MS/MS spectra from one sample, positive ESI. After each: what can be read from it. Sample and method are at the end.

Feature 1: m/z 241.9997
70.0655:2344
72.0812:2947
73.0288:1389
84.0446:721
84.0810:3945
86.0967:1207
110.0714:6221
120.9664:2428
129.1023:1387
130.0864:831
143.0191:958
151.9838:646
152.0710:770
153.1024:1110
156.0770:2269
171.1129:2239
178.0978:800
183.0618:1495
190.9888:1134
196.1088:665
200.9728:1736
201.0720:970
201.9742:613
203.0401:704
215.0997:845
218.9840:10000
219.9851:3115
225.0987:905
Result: Reads as inorganic or metal-containing ion. This scan alone may not settle the call. (p = 0.77). tR 0.3 min.

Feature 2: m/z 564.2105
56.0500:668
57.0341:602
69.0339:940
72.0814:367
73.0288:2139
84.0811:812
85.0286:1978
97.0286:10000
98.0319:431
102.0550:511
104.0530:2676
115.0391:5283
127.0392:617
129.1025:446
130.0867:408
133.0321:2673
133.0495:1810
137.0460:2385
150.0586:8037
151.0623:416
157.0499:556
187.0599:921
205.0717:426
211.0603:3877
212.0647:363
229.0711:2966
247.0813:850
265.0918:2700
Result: Low-mass fragments fit 115.0391 C5H7O3+, 102.0550 C4H8NO2+, 85.0286 C4H5O2+, 84.0811 C5H10N+, 73.0288 C3H5O2+, 69.0339 C4H5O+, 57.0341 C3H5O+, 56.0500 C3H6N+. No formula scored well. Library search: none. tR 0.3 min.

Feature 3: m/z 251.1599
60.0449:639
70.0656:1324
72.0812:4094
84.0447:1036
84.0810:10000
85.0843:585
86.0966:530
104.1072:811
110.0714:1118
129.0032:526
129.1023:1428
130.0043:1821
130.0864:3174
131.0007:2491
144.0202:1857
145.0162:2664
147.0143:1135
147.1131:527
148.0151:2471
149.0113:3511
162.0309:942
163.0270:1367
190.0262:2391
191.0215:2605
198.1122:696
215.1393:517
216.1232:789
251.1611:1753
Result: Likely formula C10H22N2O5 ([M+H]+, ion C10H23N2O5+). tR 0.2 min.

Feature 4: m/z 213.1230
70.0655:10000 <C4H8N+>
71.0688:413
72.0811:330
84.0810:955 <C5H10N+>
86.0966:368
110.0714:378
116.0707:2786 <C5H10NO2+ loss of C5H7NO>
120.0809:619
129.1023:282
156.0770:222
194.0809:258
195.0754:299
213.1236:5176 <C10H17N2O3+ precursor>
Result: Likely Pro-Pro, O=C(O)C1CCCN1C(=O)C1CCCN1 or a close isomer (C10H16N2O3, [M+H]+). Class: Carboxylic acids and derivatives. (p = 0.72). tR 0.4 min.
Chance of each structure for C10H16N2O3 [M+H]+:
  Pro-Pro, O=C(O)C1CCCN1C(=O)C1CCCN1: 0.72
  other: 0.28

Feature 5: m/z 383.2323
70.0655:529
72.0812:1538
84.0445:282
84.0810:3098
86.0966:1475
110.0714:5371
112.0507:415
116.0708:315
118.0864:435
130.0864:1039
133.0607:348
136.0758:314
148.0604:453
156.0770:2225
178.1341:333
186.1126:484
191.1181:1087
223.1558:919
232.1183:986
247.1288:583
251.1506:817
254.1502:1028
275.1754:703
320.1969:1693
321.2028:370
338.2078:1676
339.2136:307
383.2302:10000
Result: Low-mass fragments fit 118.0864 C5H12NO2+, 116.0708 C5H10NO2+, 86.0966 C5H12N+, 84.0810 C5H10N+, 84.0445 C4H6NO+, 72.0812 C4H10N+, 70.0655 C4H8N+. Commonly read as 86.0966 (leucine or isoleucine immonium), 84.0810 (lysine or pipecolate immonium), though other structures fit. No formula scored well. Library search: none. tR 0.4 min.

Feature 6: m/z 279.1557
70.0655:202
81.0337:721 <C5H5O+>
82.0654:232
84.0810:3503 <C5H10N+>
85.0843:214
86.0966:1797 <C5H12N+>
96.0445:336
98.0602:366
104.1071:8101 <C5H14NO+>
128.0707:2607 <C6H10NO2+>
130.0864:1569 <C6H12NO2+>
147.1130:344
164.1072:381
180.1022:217
221.0190:10000
225.1238:1415 <C11H17N2O3+ loss of 3 H2O>
243.1342:487 <C11H19N2O4+ loss of 2 H2O>
261.1460:252
279.1555:969 <C11H23N2O6+ precursor>
Result: Likely formula C11H22N2O6 ([M+H]+, ion C11H23N2O6+). Class: Carboxylic acids and derivatives. (p = 0.92). tR 0.2 min.
Chance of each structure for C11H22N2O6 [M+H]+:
  NC(CCCCNCC(=O)C(O)C(O)CO)C(=O)O: 0.40
  NC(CCCCNCC1(O)OCC(O)C1O)C(=O)O: 0.23
  other: 0.37

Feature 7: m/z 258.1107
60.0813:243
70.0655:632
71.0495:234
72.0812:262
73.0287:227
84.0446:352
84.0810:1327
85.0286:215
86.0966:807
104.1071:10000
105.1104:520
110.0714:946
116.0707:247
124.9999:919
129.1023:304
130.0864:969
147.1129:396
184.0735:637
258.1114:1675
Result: Low-mass fragments fit 104.1071 C5H14NO+, 86.0966 C5H12N+, 84.0810 C5H10N+, 70.0655 C4H8N+. Commonly read as 104.1071 (choline), though other structures fit. Ranked ion formulas (unconfirmed): C8H21NO6P+, score 0.13. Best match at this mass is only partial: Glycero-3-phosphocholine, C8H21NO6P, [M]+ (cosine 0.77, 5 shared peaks). tR 0.3 min.

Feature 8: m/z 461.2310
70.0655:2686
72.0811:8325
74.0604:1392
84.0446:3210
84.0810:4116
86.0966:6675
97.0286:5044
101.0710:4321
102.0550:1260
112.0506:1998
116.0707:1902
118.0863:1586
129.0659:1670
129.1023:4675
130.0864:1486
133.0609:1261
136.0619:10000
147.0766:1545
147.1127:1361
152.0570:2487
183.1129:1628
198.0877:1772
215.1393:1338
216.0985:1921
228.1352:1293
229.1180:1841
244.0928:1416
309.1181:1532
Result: Low-mass fragments fit 147.1127 C6H15N2O2+, 129.0659 C5H9N2O2+, 118.0863 C5H12NO2+, 116.0707 C5H10NO2+, 102.0550 C4H8NO2+, 101.0710 C4H9N2O+, 86.0966 C5H12N+, 84.0810 C5H10N+, 84.0446 C4H6NO+, 74.0604 C3H8NO+, 72.0811 C4H10N+, 70.0655 C4H8N+. Commonly read as 86.0966 (leucine or isoleucine immonium), 84.0810 (lysine or pipecolate immonium), 84.0446 (glutamate or glutamine fragment), though other structures fit. No formula scored well. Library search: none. tR 0.5 min.

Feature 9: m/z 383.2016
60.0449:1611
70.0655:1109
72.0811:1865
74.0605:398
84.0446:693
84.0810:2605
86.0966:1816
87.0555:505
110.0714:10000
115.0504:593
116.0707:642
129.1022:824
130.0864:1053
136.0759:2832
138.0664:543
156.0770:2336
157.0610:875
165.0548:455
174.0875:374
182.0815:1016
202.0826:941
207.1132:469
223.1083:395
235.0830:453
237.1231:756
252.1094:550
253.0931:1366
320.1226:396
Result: Low-mass fragments fit 116.0707 C5H10NO2+, 87.0555 C3H7N2O+, 86.0966 C5H12N+, 84.0810 C5H10N+, 84.0446 C4H6NO+, 72.0811 C4H10N+, 70.0655 C4H8N+, 60.0449 C2H6NO+. Commonly read as 86.0966 (leucine or isoleucine immonium), 84.0810 (lysine or pipecolate immonium), though other structures fit. Ranked ion formulas (unconfirmed): C16H27N6O5+, score 0.11. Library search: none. tR 0.5 min.

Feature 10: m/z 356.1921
70.0655:3259
72.0811:2272
74.0604:3230
84.0446:1103
84.0810:7549
86.0966:5024
110.0714:10000
116.0708:1290
118.0863:2922
128.0709:1329
129.1024:3967
130.0864:3198
132.1020:1281
136.0759:3574
147.1130:1289
156.0770:3955
165.0549:3044 <C9H9O3+>
173.1288:1633
175.1076:2321
182.0813:4146 <C9H12NO3+>
201.1236:771
219.1344:4543
223.1556:802 <C10H23O5+>
225.0993:1650 <C11H15NO4+•>
244.1659:911
251.1506:708 <C11H23O6+>
293.1133:865
311.1959:1181
Result: Tentative composition C14H30NO9+. This spectrum alone may not be enough to confirm it. (p = 0.74). tR 0.4 min.

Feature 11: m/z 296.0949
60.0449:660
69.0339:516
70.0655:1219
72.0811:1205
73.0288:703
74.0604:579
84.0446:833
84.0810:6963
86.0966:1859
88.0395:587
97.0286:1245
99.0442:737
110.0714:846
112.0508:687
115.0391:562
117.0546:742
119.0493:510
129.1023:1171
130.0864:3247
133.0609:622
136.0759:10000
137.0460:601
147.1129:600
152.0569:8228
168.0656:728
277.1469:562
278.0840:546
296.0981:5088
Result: Low-mass fragments fit 117.0546 C5H9O3+, 115.0391 C5H7O3+, 88.0395 C3H6NO2+, 86.0966 C5H12N+, 84.0810 C5H10N+, 84.0446 C4H6NO+, 74.0604 C3H8NO+, 73.0288 C3H5O2+, 72.0811 C4H10N+, 70.0655 C4H8N+, 69.0339 C4H5O+, 60.0449 C2H6NO+. Commonly read as 86.0966 (leucine or isoleucine immonium), 84.0810 (lysine or pipecolate immonium), though other structures fit. No formula scored well. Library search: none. tR 0.4 min.

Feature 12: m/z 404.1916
70.0655:1207 <C4H8N+>
72.0811:2869 <C4H10N+>
74.0604:1492 <C3H8NO+>
84.0809:1313 <C5H10N+>
86.0966:7422 <C5H12N+>
102.0552:713 <C4H8NO2+>
110.0714:10000 <C5H8N3+>
116.0707:568 <C5H10NO2+>
129.1023:616
132.1020:2003 <C6H14NO2+>
143.1181:853 <C7H15N2O+>
157.1337:1167 <C8H17N2O+>
159.0768:732 <C6H11N2O3+>
166.0979:968 <C8H12N3O+>
173.1286:1134 <C8H17N2O2+>
183.1132:561 <C9H15N2O2+>
187.0715:577 <C7H11N2O4+>
195.0880:662 <C8H11N4O2+>
200.1397:736 <C9H18N3O2+>
201.1235:822 <C9H17N2O3+>
203.1392:2705 <C9H19N2O3+>
215.1393:1149 <C10H19N2O3+>
217.0825:562 <C8H13N2O5+>
239.1142:2325 <C10H15N4O3+>
243.1337:604 <C11H19N2O4+>
386.1815:1333 <C19H24N5O4+ loss of H2O>
387.1853:573
404.1914:602 <C19H26N5O5+ precursor>
Result: [M+H]+ of C19H25N5O5; a weak lead is CC(O)C(NC(=O)C(N)Cc1cnc[nH]1)C(=O)NC(Cc1ccccc1)C(=O)O or something close to it. Class: Polypeptides. (p = 0.61). tR 0.6 min.
Chance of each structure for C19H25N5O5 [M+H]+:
  CC(O)C(NC(=O)C(N)Cc1cnc[nH]1)C(=O)NC(Cc1ccccc1)C(=O)O: 0.61
  other: 0.39

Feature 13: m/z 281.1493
55.0548:521 <C4H7+>
70.0655:644 <C4H8N+>
72.0811:10000 <C4H10N+>
73.0844:411
84.0810:747 <C5H10N+>
86.0966:728 <C5H12N+>
120.0809:998
129.1023:363
130.0862:218
136.0758:1096 <C8H10NO+>
151.0480:448
152.0320:347
165.0548:611 <C9H9O3+>
169.0585:931
182.0813:1482 <C9H12NO3+ loss of C5H9NO>
187.1439:298
234.1128:304
262.1086:224
281.1492:712 <C14H21N2O4+ precursor>
Result: Likely Val-Tyr, CC(C)C(N)C(=O)NC(Cc1ccc(O)cc1)C(=O)O or a close isomer (C14H20N2O4, [M+H]+). Class: Carboxylic acids and derivatives. (p = 0.84). tR 0.6 min.
Chance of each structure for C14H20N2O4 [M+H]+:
  Val-Tyr, CC(C)C(N)C(=O)NC(Cc1ccc(O)cc1)C(=O)O: 0.84
  other: 0.16

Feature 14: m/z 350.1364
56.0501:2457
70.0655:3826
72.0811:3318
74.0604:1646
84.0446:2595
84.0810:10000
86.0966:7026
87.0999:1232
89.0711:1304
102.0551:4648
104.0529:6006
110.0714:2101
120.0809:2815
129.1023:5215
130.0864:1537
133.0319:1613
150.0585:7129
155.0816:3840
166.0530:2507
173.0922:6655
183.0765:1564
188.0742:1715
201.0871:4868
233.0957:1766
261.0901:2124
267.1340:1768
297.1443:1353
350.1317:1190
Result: Low-mass fragments fit 102.0551 C4H8NO2+, 89.0711 C3H9N2O+, 86.0966 C5H12N+, 84.0810 C5H10N+, 84.0446 C4H6NO+, 74.0604 C3H8NO+, 72.0811 C4H10N+, 70.0655 C4H8N+, 56.0501 C3H6N+. Commonly read as 86.0966 (leucine or isoleucine immonium), 84.0810 (lysine or pipecolate immonium), 84.0446 (glutamate or glutamine fragment), though other structures fit. No formula scored well. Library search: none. tR 0.5 min.

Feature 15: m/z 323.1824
58.0657:724 <C3H8N+>
60.0561:10000
70.0655:416 <C4H8N+>
72.0811:430 <C4H10N+>
84.0446:242
84.0810:975 <C5H10N+>
86.0966:878 <C5H12N+>
101.1074:206
110.0713:204
127.0867:3896 <C6H11N2O+>
128.0904:273
129.1024:254
130.0864:334
132.1021:408 <C6H14NO2+>
150.0572:348
176.0708:285
219.0771:367
238.1551:613 <C12H20N3O2+ loss of C2H3N3O>
264.1342:2133 <C13H18N3O3+ loss of CH5N3>
265.1375:320
Result: Tentative composition C14H23N6O3+. (p = 0.58). tR 0.4 min.

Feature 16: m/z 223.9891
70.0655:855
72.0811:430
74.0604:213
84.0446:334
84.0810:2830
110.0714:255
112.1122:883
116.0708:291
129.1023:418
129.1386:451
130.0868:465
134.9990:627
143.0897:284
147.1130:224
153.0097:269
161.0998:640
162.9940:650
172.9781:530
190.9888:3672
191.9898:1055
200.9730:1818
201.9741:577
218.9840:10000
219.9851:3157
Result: Reads as metal adduct ion. (p = 0.58). tR 0.2 min.

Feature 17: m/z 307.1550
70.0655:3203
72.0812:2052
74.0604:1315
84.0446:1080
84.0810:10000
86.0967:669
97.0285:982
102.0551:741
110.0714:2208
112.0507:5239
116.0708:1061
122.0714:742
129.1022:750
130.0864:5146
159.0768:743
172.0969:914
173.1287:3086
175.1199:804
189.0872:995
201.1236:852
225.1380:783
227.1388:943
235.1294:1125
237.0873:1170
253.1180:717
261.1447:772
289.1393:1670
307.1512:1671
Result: Low-mass fragments fit 116.0708 C5H10NO2+, 102.0551 C4H8NO2+, 86.0967 C5H12N+, 84.0810 C5H10N+, 84.0446 C4H6NO+, 74.0604 C3H8NO+, 72.0812 C4H10N+, 70.0655 C4H8N+. Commonly read as 84.0810 (lysine or pipecolate immonium), 70.0655 (proline immonium), though other structures fit. No formula scored well. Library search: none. tR 0.3 min.

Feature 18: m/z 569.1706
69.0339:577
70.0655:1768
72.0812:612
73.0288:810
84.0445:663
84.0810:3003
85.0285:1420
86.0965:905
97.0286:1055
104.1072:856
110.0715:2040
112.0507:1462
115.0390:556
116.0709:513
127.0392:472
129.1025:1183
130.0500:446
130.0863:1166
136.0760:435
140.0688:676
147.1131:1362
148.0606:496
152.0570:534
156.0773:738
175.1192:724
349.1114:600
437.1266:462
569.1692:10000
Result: Precursor loses C5H8O4 to 437.1266. Low-mass fragments fit 130.0500 C5H8NO3+, 116.0709 C5H10NO2+, 115.0390 C5H7O3+, 104.1072 C5H14NO+, 86.0965 C5H12N+, 85.0285 C4H5O2+, 84.0810 C5H10N+, 84.0445 C4H6NO+, 73.0288 C3H5O2+, 72.0812 C4H10N+, 70.0655 C4H8N+, 69.0339 C4H5O+. Commonly read as 104.1072 (choline), 86.0965 (leucine or isoleucine immonium), 84.0810 (lysine or pipecolate immonium), though other structures fit. No formula scored well. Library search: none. tR 0.3 min.

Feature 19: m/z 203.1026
60.0449:3071 <C2H6NO+>
70.0655:4077 <C4H8N+>
72.0811:769 <C4H10N+>
84.0446:1984 <C4H6NO+>
84.0810:3110 <C5H10N+>
86.0966:1975 <C5H12N+>
87.0442:847 <C4H7O2+>
96.0445:544 <C5H6NO+>
97.0285:471 <C5H5O2+>
98.0601:676 <C5H8NO+>
100.0758:925 <C5H10NO+>
102.0551:546 <C4H8NO2+>
116.0707:10000 <C5H10NO2+ loss of C3H5NO2>
117.0741:529
126.0551:2094 <C6H8NO2+ loss of C2H7NO2>
128.0707:895 <C6H10NO2+ loss of C2H5NO2>
129.1023:1429
130.0864:972 <C6H12NO2+ loss of C2H3NO2>
133.0608:547 <C4H9N2O3+ loss of C4H6O>
138.0551:4460 <C7H8NO2+ loss of CH7NO2>
140.0708:514 <C7H10NO2+ loss of CH5NO2>
144.0657:1863 <C6H10NO3+ loss of C2H5NO>
156.0657:1234 <C7H10NO3+ loss of CH5NO>
158.0813:841 <C7H12NO3+ loss of CH3NO>
168.0656:682 <C8H10NO3+ loss of H2O + NH3>
185.0920:664 <C8H13N2O3+ loss of H2O>
186.0761:784 <C8H12NO4+ loss of NH3>
203.1024:2098 <C8H15N2O4+ precursor>
Result: [M+H]+ of C8H14N2O4; a weak lead is Ser-Pro, NC(CO)C(=O)N1CCCC1C(=O)O or something close to it. Class: Carboxylic acids and derivatives. (p = 0.65). tR 0.3 min.
Chance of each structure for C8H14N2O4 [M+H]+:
  Ser-Pro, NC(CO)C(=O)N1CCCC1C(=O)O: 0.65
  other: 0.35

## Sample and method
Organism or sample type: Mus musculus
Acquired on: QExactive
Material: feces
Time: 2 weeks
Strain: DBA/2J
Title: Mouse Paroxetine administration
Keywords: fecal metabolome, paroxetine, mouse
